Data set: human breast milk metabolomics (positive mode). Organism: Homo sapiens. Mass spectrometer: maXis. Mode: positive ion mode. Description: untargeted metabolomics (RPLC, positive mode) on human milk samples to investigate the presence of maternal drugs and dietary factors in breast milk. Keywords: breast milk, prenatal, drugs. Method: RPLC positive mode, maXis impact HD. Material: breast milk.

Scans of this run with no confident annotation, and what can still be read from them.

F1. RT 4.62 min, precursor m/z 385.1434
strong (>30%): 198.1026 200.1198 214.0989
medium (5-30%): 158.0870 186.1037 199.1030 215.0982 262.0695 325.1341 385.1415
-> Ion C18H21N6O2S+, likely [M+H]+ of C18H20N6O2S; structure open. This scan alone may not settle the call. Confidence 0.72.
Peaks:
  186.1037: C11H12N3+
  200.1198: C12H14N3+
  214.0989: C12H12N3O+
  385.1415: precursor
Candidates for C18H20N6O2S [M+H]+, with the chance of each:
  Cc1cc(C)nc(Nc2ccc(S(=O)(=O)Nc3nc(C)cc(C)n3)cc2)n1 (in silico): 14%
  something else: 86%

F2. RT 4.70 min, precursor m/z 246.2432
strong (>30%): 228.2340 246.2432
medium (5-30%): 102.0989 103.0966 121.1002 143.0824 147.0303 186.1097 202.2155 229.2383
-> Tentative composition C14H32NO2+.

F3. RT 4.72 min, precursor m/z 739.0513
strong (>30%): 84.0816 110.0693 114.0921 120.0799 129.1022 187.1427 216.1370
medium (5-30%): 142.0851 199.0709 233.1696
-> By mass alone: 84.0816 C5H10N+.
